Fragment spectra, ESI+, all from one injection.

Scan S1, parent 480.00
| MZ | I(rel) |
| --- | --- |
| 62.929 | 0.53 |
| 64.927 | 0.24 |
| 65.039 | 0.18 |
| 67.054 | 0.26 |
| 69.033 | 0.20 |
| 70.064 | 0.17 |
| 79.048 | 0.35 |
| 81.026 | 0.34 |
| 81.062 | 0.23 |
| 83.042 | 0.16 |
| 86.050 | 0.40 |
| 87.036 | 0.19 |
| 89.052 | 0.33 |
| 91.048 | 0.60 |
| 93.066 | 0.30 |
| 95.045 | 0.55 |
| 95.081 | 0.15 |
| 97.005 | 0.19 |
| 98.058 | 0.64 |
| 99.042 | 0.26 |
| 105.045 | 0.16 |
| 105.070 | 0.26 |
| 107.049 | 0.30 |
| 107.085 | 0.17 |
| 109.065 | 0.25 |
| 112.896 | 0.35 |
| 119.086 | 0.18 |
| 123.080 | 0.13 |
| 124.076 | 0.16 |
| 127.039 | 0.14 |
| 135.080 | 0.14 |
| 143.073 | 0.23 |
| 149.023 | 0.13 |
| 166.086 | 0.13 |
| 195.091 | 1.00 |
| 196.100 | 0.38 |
Likely inorganic or metal-containing ion. This scan alone may not settle the call. Estimated probability 0.78. Elutes at 263 s.

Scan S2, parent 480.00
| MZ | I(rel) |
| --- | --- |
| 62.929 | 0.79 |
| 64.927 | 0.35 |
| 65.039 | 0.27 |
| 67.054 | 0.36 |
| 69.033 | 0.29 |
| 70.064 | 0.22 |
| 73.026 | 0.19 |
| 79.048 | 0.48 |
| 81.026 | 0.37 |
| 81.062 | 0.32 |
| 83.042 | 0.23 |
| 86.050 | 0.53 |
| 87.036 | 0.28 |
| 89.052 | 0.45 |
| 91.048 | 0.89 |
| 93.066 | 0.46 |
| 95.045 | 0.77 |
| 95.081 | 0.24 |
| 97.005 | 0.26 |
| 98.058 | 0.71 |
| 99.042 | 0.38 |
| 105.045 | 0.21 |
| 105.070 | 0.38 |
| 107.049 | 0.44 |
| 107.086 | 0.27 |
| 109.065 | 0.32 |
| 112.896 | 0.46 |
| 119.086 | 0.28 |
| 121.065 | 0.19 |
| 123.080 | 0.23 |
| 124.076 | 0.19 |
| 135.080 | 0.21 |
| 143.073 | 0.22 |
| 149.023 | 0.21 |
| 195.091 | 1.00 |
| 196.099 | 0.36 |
Likely inorganic or metal-containing ion. This scan alone may not settle the call. Estimated probability 0.78. Elutes at 264 s.

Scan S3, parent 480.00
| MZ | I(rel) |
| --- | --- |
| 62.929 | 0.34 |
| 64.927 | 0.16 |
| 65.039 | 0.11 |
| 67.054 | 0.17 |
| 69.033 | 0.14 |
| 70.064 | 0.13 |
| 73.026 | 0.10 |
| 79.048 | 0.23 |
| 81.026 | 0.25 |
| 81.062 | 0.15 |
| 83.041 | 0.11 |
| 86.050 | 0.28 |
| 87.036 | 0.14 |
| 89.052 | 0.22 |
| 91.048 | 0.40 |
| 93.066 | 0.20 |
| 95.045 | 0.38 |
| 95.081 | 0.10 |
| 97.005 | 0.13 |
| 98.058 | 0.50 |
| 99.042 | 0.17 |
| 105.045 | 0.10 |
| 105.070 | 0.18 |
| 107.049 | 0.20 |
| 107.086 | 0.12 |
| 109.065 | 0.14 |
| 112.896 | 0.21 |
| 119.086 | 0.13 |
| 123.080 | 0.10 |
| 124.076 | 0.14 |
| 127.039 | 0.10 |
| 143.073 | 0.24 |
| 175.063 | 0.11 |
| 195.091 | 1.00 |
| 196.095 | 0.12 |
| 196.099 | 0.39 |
Likely inorganic or metal-containing ion. This scan alone may not settle the call. Estimated probability 0.78. Elutes at 263 s.

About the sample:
Study organism: Water
Preparation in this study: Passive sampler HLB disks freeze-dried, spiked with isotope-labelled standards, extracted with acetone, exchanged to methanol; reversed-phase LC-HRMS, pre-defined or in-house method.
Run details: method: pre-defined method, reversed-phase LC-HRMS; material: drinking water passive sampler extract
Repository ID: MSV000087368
